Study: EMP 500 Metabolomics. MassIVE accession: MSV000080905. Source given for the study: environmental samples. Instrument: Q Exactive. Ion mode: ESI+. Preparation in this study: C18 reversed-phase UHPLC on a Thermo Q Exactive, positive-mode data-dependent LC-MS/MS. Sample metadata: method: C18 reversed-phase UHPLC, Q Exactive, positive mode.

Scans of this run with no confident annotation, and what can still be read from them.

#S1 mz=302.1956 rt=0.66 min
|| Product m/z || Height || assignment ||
|| 102.0914 || 100 || C5H12NO+ ||
|| 302.1957 || 58 || C15H28NO5+ (precursor) ||
|| 123.1169 || 27 || C9H15+ (C6H13NO5 lost) ||
|| 62.0604 || 6 || C2H8NO+ ||
|| 81.0701 || 6 || C6H9+ ||
Annotation: [M+H]+ of C15H27NO5; best candidate, uncertain: CC1(C)CC(OC(=O)CCC(=O)O)CC(C)(C)N1CCO. (p = 0.66).
Structure candidates for C15H27NO5 [M+H]+, most likely first: CC1(C)CC(OC(=O)CCC(=O)O)CC(C)(C)N1CCO (0.66) | CC1(C)CC(O)CC(C)(C)N1CCOC(=O)CCC(=O)O (0.05) | CCON1C(C)(C)CC(OC(=O)CCC(=O)O)CC1(C)C (0.04) | CC(O)N1C(C)(C)CC(OC(=O)CCC(=O)O)CC1(C)C (0.03) | none of these (0.22)

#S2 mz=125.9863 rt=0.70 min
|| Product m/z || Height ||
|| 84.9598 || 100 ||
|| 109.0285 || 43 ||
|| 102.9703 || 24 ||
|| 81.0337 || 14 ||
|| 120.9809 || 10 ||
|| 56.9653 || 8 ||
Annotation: Reads as calcium adduct ion (CaC3H4NO2+). (p = 0.65)

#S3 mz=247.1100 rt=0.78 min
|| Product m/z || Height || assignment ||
|| 116.0707 || 100 || C5H10NO2+ (C5H9NOS lost) ||
|| 104.0529 || 70 || C4H10NS+ (C6H9NO3 lost) ||
|| 184.0969 || 42 || C9H14NO3+ (CH5NS lost) ||
|| 70.0655 || 38 || C4H8N+ (C6H11NO3S lost) ||
|| 115.0212 || 31 || C5H7OS+ (C5H12N2O2 lost) ||
|| 144.1019 || 31 || C7H14NO2+ (C3H5NOS lost) ||
|| 56.0500 || 30 || C3H6N+ (C7H13NO3S lost) ||
|| 72.0811 || 27 || C4H10N+ (C6H9NO3S lost) ||
|| 247.1095 || 22 || C10H19N2O3S+ (precursor) ||
|| 130.0864 || 22 || C6H12NO2+ (C4H7NOS lost) ||
Annotation: [M+H]+ of C10H18N2O3S; a weak lead is Methionylproline, CSCCC(N)C(=O)N1CCCC1C(=O)O or something close to it. A better scan would help confirm this. (p = 0.57).
Structure candidates for C10H18N2O3S [M+H]+, most likely first: Methionylproline, CSCCC(N)C(=O)N1CCCC1C(=O)O (0.57) | none of these (0.43)

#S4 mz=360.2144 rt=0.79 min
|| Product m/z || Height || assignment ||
|| 86.0965 || 100 || C5H12N+ ||
|| 185.1650 || 69 || C10H21N2O+ (C6H9NO5 lost) ||
|| 72.0811 || 59 || C4H10N+ ||
|| 213.1597 || 28 || C11H21N2O2+ (C5H9NO4 lost) ||
|| 260.1127 || 22 || C11H18NO6+ (C5H12N2 lost) ||
|| 148.0604 || 18 || C5H10NO4+ ||
|| 70.0655 || 11 || C4H8N+ ||
|| 261.1445 || 8 || C11H21N2O5+ (C5H9NO lost) ||
|| 133.0608 || 7 || C4H9N2O3+ ||
|| 84.0809 || 7 || C5H10N+ ||
Annotation: [M+H]+ of C16H29N3O6; a weak lead is Leu-Val-Glu, CC(C)CC(N)C(=O)NC(C(=O)NC(CCC(=O)O)C(=O)O)C(C)C or something close to it. (p = 0.50).
Structure candidates for C16H29N3O6 [M+H]+, most likely first: Leu-Val-Glu, CC(C)CC(N)C(=O)NC(C(=O)NC(CCC(=O)O)C(=O)O)C(C)C (0.08) | Val-Leu-Glu, CC(C)CC(NC(=O)C(N)C(C)C)C(=O)NC(CCC(=O)O)C(=O)O (0.06) | none of these (0.86)

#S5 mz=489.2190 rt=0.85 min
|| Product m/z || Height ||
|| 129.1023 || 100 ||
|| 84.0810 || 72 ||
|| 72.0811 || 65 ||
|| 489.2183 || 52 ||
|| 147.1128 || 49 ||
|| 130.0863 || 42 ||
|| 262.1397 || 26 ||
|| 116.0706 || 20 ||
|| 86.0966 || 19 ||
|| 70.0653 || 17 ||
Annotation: By mass alone: 147.1128 C6H15N2O2+, 130.0863 C6H12NO2+, 129.1023 C6H13N2O+, 116.0706 C5H10NO2+, 86.0966 C5H12N+, 84.0810 C5H10N+, 72.0811 C4H10N+, 70.0653 C4H8N+. Often a marker: 86.0966 (leucine or isoleucine immonium), 84.0810 (lysine or pipecolate immonium), 70.0653 (proline immonium); isomers are possible. Ranked ion formulas (unconfirmed): C20H33N4O10+ (score 0.18, explains 97%). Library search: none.

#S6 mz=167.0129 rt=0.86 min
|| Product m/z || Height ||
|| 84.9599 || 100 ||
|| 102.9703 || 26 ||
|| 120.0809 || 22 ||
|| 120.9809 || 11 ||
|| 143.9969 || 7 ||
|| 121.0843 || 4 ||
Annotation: Reads as calcium adduct ion (CaC5H7N2O2+). (p = 0.86)

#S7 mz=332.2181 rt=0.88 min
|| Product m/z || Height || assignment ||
|| 86.0966 || 100 || C5H12N+ ||
|| 158.1178 || 51 || C8H16NO2+ (C7H14N2O3 lost) ||
|| 130.0864 || 49 || C6H12NO2+ ||
|| 147.1130 || 47 || C6H15N2O2+ (C9H15NO3 lost) ||
|| 129.1023 || 45 || C6H13N2O+ ||
|| 332.2184 || 41 || C15H30N3O5+ (precursor) ||
|| 84.0809 || 39 || C5H10N+ ||
|| 72.0811 || 37 || C4H10N+ ||
|| 185.1650 || 35 || C10H21N2O+ (C5H9NO4 lost) ||
|| 130.0500 || 16 || C5H8NO3+ ||
Annotation: C15H30N3O5+; most likely C15H29N3O5 as [M+H]+. No structure assigned. (p = 0.76)

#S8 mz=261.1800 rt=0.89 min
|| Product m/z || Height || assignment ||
|| 86.0965 || 100 || C5H12N+ (C7H13NO4 lost) ||
|| 84.0809 || 60 || C5H10N+ (C7H15NO4 lost) ||
|| 148.0605 || 47 || C5H10NO4+ (C7H15N lost) ||
|| 85.0650 || 45 || C5H9O+ (C7H16N2O3 lost) ||
|| 115.0213 || 43 ||  ||
|| 261.1816 || 38 || C12H25N2O4+ (precursor) ||
|| 102.0915 || 35 || C5H12NO+ (C7H13NO3 lost) ||
|| 130.0501 || 35 || C5H8NO3+ (C7H17NO lost) ||
|| 132.1021 || 26 || C6H14NO2+ (C6H11NO2 lost) ||
|| 112.0758 || 26 || C6H10NO+ (C6H15NO3 lost) ||
Annotation: Ion formula probably C12H25N2O4+. Class: Carboxylic acids and derivatives. (p = 0.83)

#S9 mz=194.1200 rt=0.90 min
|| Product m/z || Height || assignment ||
|| 194.1176 || 100 || C11H16NO2+ (precursor) ||
|| 135.0441 || 50 || C8H7O2+ (C3H9N lost) ||
|| 89.0598 || 22 ||  ||
|| 58.0656 || 17 || C3H8N+ (C8H8O2 lost) ||
|| 133.0863 || 5 ||  ||
|| 138.0654 || 3 ||  ||
|| 70.0653 || 3 || C4H8N+ (C7H8O2 lost) ||
|| 84.0809 || 3 || C5H10N+ (C6H6O2 lost) ||
|| 136.0757 || 3 || C8H10NO+ (C3H6O lost) ||
|| 170.9732 || 3 ||  ||
Annotation: C11H16NO2+; most likely C11H15NO2 as [M+H]+. No structure assigned. (p = 0.81).
Structure candidates for C11H15NO2 [M+H]+, most likely first: Butyl 4-aminobenzoate, CCCCOC(=O)c1ccc(N)cc1 (0.20) | pentyl pyridine-4-carboxylate, CCCCCOC(=O)c1ccncc1 (0.04) | none of these (0.76)

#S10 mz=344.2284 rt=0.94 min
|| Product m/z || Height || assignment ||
|| 136.0758 || 100 ||  ||
|| 89.0598 || 40 || C4H9O2+ ||
|| 133.0860 || 30 || C6H13O3+ ||
|| 70.0655 || 29 ||  ||
|| 116.0706 || 22 ||  ||
|| 86.0966 || 15 ||  ||
|| 327.2009 || 10 || C14H31O8+ (NH3 lost) ||
|| 72.0811 || 8 ||  ||
|| 213.1231 || 6 ||  ||
|| 177.1122 || 6 || C8H17O4+ (C6H17NO4 lost) ||
Annotation: The ion is C14H34NO8+. Class: Organooxygen compounds. A better scan would help confirm this. (p = 0.93)

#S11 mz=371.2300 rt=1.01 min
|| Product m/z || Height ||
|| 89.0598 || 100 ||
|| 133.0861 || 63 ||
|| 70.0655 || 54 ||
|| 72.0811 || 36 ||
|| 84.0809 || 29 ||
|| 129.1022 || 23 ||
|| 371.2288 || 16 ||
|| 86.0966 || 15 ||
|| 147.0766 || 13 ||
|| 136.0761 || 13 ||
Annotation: By mass alone: 147.0766 C5H11N2O3+, 136.0761 C8H10NO+, 133.0861 C6H13O3+, 89.0598 C4H9O2+, 86.0966 C5H12N+, 84.0809 C5H10N+, 72.0811 C4H10N+, 70.0655 C4H8N+. Often a marker: 133.0861 (polyethylene glycol unit), 89.0598 (polyethylene glycol unit), 86.0966 (leucine or isoleucine immonium); isomers are possible. No confident formula. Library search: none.

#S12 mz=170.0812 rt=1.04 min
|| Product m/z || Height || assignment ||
|| 124.0758 || 100 || C7H10NO+ (CH2O2 lost) ||
|| 70.0655 || 94 || C4H8N+ (C4H4O3 lost) ||
|| 55.0183 || 13 || C3H3O+ (C5H9NO2 lost) ||
|| 128.0707 || 12 || C6H10NO2+ (C2H2O lost) ||
|| 116.0706 || 12 || C5H10NO2+ (C3H2O lost) ||
|| 152.0707 || 11 || C8H10NO2+ (H2O lost) ||
|| 170.0812 || 9 || C8H12NO3+ (precursor) ||
|| 126.0916 || 6 || C7H12NO+ (CO2 lost) ||
|| 88.9527 || 4 ||  ||
Annotation: [M+H]+ of C8H11NO3; best candidate, uncertain: 1-prop-2-enoylpyrrolidine-2-carboxylic acid, C=CC(=O)N1CCCC1C(=O)O. (p = 0.65).
Structure candidates for C8H11NO3 [M+H]+, most likely first: 1-prop-2-enoylpyrrolidine-2-carboxylic acid, C=CC(=O)N1CCCC1C(=O)O (0.65) | 2-(prop-2-enoylamino)pent-4-enoic acid, C=CCC(NC(=O)C=C)C(=O)O (0.04) | none of these (0.31)

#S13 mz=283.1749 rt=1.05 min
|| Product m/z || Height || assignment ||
|| 89.0597 || 100 || C4H9O2+ (C8H18O5 lost) ||
|| 133.0859 || 45 || C6H13O3+ (C6H14O4 lost) ||
|| 239.1489 || 11 || C10H23O6+ (C2H4O lost) ||
|| 181.0610 || 9 ||  ||
|| 283.1759 || 8 || C12H27O7+ (precursor) ||
|| 177.1125 || 7 || C8H17O4+ (C4H10O3 lost) ||
|| 136.0756 || 6 ||  ||
|| 84.0807 || 6 ||  ||
|| 227.0653 || 5 ||  ||
|| 70.0655 || 5 ||  ||
Annotation: [M+H]+ of C12H26O7; best candidate, uncertain: Hexaethylene glycol, OCCOCCOCCOCCOCCOCCO. A better scan would help confirm this. (p = 0.52).
Structure candidates for C12H26O7 [M+H]+, most likely first: Hexaethylene glycol, OCCOCCOCCOCCOCCOCCO (0.52) | none of these (0.48)

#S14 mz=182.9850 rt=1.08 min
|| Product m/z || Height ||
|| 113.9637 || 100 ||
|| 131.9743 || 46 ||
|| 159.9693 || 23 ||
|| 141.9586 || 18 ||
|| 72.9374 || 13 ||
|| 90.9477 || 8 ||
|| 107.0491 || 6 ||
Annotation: Likely inorganic or metal-containing ion. (p = 0.80)

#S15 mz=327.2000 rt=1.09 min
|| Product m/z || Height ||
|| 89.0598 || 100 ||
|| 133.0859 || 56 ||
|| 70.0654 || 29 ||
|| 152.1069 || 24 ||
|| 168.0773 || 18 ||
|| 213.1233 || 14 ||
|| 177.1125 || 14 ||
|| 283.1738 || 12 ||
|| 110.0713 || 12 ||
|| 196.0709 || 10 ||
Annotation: By mass alone: 110.0713 C5H8N3+, 89.0598 C4H9O2+, 70.0654 C4H8N+. Often a marker: 89.0598 (polyethylene glycol unit), 70.0654 (proline immonium); isomers are possible. No confident formula. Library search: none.

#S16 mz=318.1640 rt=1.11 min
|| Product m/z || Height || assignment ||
|| 133.0607 || 100 || C4H9N2O3+ (C9H15NO3 lost) ||
|| 158.1176 || 78 || C8H16NO2+ (C5H8N2O4 lost) ||
|| 86.0965 || 62 || C5H12N+ ||
|| 129.1020 || 35 || C6H13N2O+ (C7H11NO5 lost) ||
|| 271.1758 || 30 ||  ||
|| 70.0654 || 24 || C4H8N+ ||
|| 147.0763 || 23 || C5H11N2O3+ (C8H13NO3 lost) ||
|| 130.0497 || 23 || C5H8NO3+ (C8H16N2O3 lost) ||
|| 87.0553 || 20 || C3H7N2O+ ||
|| 84.0808 || 14 || C5H10N+ ||
Annotation: C13H24N3O6+; most likely C13H23N3O6 as [M+H]+. No structure assigned. A better scan would help confirm this. (p = 0.83)

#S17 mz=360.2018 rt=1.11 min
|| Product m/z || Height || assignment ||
|| 102.0913 || 100 || C5H12NO+ ||
|| 360.1990 || 36 || C17H30NO7+ (precursor) ||
|| 86.0965 || 24 || C5H12N+ ||
|| 123.1168 || 23 || C9H15+ ||
|| 129.1024 || 7 ||  ||
|| 84.0809 || 7 || C5H10N+ ||
|| 72.0809 || 7 || C4H10N+ ||
|| 185.1647 || 7 ||  ||
|| 62.0603 || 6 || C2H8NO+ ||
|| 81.0700 || 6 || C6H9+ ||
Annotation: C17H30NO7+; most likely C17H29NO7 as [M+H]+. No structure assigned. (p = 0.87).
Structure candidates for C17H29NO7 [M+H]+, most likely first: CC1(C)CC(OC(=O)CC(CC(=O)O)C(=O)O)CC(C)(C)N1CCO (in silico) (0.13) | none of these (0.87)

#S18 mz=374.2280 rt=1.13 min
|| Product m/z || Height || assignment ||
|| 86.0965 || 100 || C5H12N+ ||
|| 199.1803 || 43 || C11H23N2O+ (C6H9NO5 lost) ||
|| 227.1753 || 14 || C12H23N2O2+ (C5H9NO4 lost) ||
|| 261.1436 || 8 || C11H21N2O5+ (C6H11NO lost) ||
|| 72.0809 || 7 || C4H10N+ ||
|| 148.0605 || 6 || C5H10NO4+ ||
|| 70.0653 || 5 || C4H8N+ ||
Annotation: [M+H]+ of C17H31N3O6; a weak lead is Ile-Ile-Glu, CCC(C)C(N)C(=O)NC(C(=O)NC(CCC(=O)O)C(=O)O)C(C)CC or something close to it. (p = 0.51).
Structure candidates for C17H31N3O6 [M+H]+, most likely first: Ile-Ile-Glu, CCC(C)C(N)C(=O)NC(C(=O)NC(CCC(=O)O)C(=O)O)C(C)CC (0.17) | Leu-Leu-Glu, CC(C)CC(N)C(=O)NC(CC(C)C)C(=O)NC(CCC(=O)O)C(=O)O (0.10) | Ile-Leu-Glu, CCC(C)C(N)C(=O)NC(CC(C)C)C(=O)NC(CCC(=O)O)C(=O)O (0.07) | Leu-Ile-Glu, CCC(C)C(NC(=O)C(N)CC(C)C)C(=O)NC(CCC(=O)O)C(=O)O (0.05) | none of these (0.61)

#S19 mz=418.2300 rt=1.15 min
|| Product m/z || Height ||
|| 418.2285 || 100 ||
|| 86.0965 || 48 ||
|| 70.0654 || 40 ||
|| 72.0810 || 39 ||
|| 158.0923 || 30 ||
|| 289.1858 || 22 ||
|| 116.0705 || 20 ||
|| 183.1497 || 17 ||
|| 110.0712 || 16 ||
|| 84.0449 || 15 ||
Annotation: By mass alone: 158.0923 C6H12N3O2+, 116.0705 C5H10NO2+, 110.0712 C5H8N3+, 86.0965 C5H12N+, 84.0449 C4H6NO+, 72.0810 C4H10N+, 70.0654 C4H8N+. Often a marker: 110.0712 (histidine immonium), 86.0965 (leucine or isoleucine immonium), 84.0449 (glutamate or glutamine fragment); isomers are possible. Ranked ion formulas (unconfirmed): C17H32N5O7+ (score 0.08, explains 100%). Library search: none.

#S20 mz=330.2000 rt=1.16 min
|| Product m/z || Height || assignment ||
|| 70.0654 || 100 || C4H8N+ ||
|| 86.0964 || 48 || C5H12N+ ||
|| 229.1551 || 43 || C11H21N2O3+ (C4H7NO2 lost) ||
|| 116.0707 || 40 || C5H10NO2+ ||
|| 130.0498 || 37 || C5H8NO3+ ||
|| 147.0764 || 36 || C5H11N2O3+ (C10H17NO2 lost) ||
|| 83.0492 || 36 || C5H7O+ ||
|| 330.2017 || 34 || C15H28N3O5+ (precursor) ||
|| 72.0811 || 33 || C4H10N+ ||
|| 84.0808 || 32 || C5H10N+ ||
Annotation: Ion formula probably C15H28N3O5+. (p = 0.74)

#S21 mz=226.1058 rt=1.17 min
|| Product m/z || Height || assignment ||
|| 226.1049 || 100 || C9H17NNaO4+ (precursor) ||
|| 86.0966 || 20 || C5H12N+ (C4H5NaO4 lost) ||
|| 136.0760 || 13 || C8H10NO+ (CH7NaO3 lost) ||
|| 208.0957 || 13 ||  ||
|| 95.0491 || 12 || C6H7O+ (C3H10NNaO3 lost) ||
|| 154.0863 || 9 || C8H12NO2+ (CH5NaO2 lost) ||
|| 69.0701 || 8 || C5H9+ (C4H8NNaO4 lost) ||
|| 70.0653 || 8 || C4H8N+ (C5H9NaO4 lost) ||
|| 84.0810 || 8 || C5H10N+ (C4H7NaO4 lost) ||
|| 67.0545 || 4 || C5H7+ (C4H10NNaO4 lost) ||
Annotation: Ion formula probably C9H17NNaO4+. This ion alone may not settle the call. (p = 0.52)

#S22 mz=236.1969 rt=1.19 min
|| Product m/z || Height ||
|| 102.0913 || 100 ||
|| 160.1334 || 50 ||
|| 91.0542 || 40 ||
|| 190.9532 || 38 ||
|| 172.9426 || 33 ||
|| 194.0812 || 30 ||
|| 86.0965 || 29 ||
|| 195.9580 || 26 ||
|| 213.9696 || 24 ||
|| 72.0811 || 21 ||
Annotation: By mass alone: 160.1334 C8H18NO2+, 86.0965 C5H12N+, 72.0811 C4H10N+. Often a marker: 86.0965 (leucine or isoleucine immonium); isomers are possible. No confident formula. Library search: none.

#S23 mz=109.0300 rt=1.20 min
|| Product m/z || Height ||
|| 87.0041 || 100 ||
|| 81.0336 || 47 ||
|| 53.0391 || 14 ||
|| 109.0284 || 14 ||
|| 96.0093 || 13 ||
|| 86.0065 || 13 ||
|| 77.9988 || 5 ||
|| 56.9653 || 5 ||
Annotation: C6H5O2+; most likely C6H4O2 as [M+H]+. No structure assigned. Some main peaks are unassigned, so the spectrum may be mixed.

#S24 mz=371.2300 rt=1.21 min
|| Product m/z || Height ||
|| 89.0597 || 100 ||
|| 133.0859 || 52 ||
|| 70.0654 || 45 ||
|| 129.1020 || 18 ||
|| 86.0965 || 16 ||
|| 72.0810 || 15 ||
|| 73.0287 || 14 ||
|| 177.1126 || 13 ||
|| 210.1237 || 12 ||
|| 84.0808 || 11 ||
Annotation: By mass alone: 89.0597 C4H9O2+, 86.0965 C5H12N+, 84.0808 C5H10N+, 73.0287 C3H5O2+, 72.0810 C4H10N+, 70.0654 C4H8N+. Often a marker: 89.0597 (polyethylene glycol unit), 86.0965 (leucine or isoleucine immonium), 70.0654 (proline immonium); isomers are possible. No confident formula. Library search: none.

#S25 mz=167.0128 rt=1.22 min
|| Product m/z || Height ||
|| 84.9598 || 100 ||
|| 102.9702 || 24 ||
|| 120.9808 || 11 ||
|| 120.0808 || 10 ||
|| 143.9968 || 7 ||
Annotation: Reads as calcium adduct ion (CaC5H7N2O2+). (p = 0.86)

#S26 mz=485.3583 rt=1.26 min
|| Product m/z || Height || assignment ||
|| 102.0913 || 100 || C5H12NO+ ||
|| 485.3588 || 47 || C26H49N2O6+ (precursor) ||
|| 302.1956 || 12 || C15H28NO5+ (*OC(=O)CCC(=O)OC1CC(C)(C)N(CCO)C(C)(C)C1) ||
|| 70.0655 || 11 || C4H8N+ ||
|| 123.1167 || 9 || C9H15+ ||
|| 184.1697 || 8 || C11H22NO+ (*C1CC(C)(C)N(CCO)C(C)(C)C1) ||
|| 84.0810 || 7 || C5H10N+ tetrahydropyridinium (piperidine type) ||
|| 128.1070 || 5 || C7H14NO+ ||
|| 245.1133 || 5 || C10H17N2O5+ ||
Annotation: [M+H]+ of C26H48N2O6, probably CC1(C)CC(OC(=O)CCC(=O)OC2CC(C)(C)N(CCO)C(C)(C)C2)CC(C)(C)N1CCO. Class: Piperidines. (p = 0.72).
Structure candidates for C26H48N2O6 [M+H]+, most likely first: CC1(C)CC(OC(=O)CCC(=O)OC2CC(C)(C)N(CCO)C(C)(C)C2)CC(C)(C)N1CCO (0.72) | CCON1C(C)(C)CC(OC(=O)CCC(=O)OC2CC(C)(C)N(OCC)C(C)(C)C2)CC1(C)C (0.04) | none of these (0.24)

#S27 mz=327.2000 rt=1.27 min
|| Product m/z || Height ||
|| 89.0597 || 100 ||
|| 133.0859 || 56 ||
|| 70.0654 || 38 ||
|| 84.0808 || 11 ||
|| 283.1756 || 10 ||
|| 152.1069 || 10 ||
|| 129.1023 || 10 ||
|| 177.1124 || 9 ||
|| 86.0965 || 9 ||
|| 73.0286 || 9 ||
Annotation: By mass alone: 129.1023 C6H13N2O+, 89.0597 C4H9O2+, 86.0965 C5H12N+, 84.0808 C5H10N+, 73.0286 C3H5O2+, 70.0654 C4H8N+. Often a marker: 89.0597 (polyethylene glycol unit), 70.0654 (proline immonium); isomers are possible. No confident formula. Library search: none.

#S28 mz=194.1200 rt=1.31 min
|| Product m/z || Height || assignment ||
|| 194.1175 || 100 || C11H16NO2+ (precursor) ||
|| 135.0440 || 52 || C8H7O2+ (C3H9N lost) ||
|| 89.0597 || 18 ||  ||
|| 58.0655 || 16 || C3H8N+ (C8H8O2 lost) ||
|| 59.0496 || 6 || C3H7O+ (C8H9NO lost) ||
|| 176.0821 || 5 ||  ||
|| 72.0809 || 5 || C4H10N+ (C7H6O2 lost) ||
|| 133.0858 || 5 ||  ||
|| 86.0964 || 5 || C5H12N+ (C6H4O2 lost) ||
|| 170.9728 || 3 ||  ||
Annotation: C11H16NO2+; most likely C11H15NO2 as [M+H]+. No structure assigned. (p = 0.80).
Structure candidates for C11H15NO2 [M+H]+, most likely first: Butyl 4-aminobenzoate, CCCCOC(=O)c1ccc(N)cc1 (0.20) | pentyl pyridine-4-carboxylate, CCCCCOC(=O)c1ccncc1 (0.04) | none of these (0.76)

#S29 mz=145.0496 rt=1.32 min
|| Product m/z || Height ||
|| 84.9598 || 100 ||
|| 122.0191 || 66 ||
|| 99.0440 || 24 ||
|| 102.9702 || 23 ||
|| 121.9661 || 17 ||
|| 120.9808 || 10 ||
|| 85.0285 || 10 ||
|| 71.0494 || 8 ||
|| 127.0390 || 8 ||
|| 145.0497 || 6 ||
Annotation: Ion formula probably C6H9O4+. Some main peaks are unassigned, so the spectrum may be mixed.

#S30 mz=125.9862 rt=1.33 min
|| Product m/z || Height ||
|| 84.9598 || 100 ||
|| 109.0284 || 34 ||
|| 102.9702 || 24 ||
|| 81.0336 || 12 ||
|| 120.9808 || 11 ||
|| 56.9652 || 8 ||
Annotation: Reads as calcium adduct ion (CaC3H4NO2+). (p = 0.65)
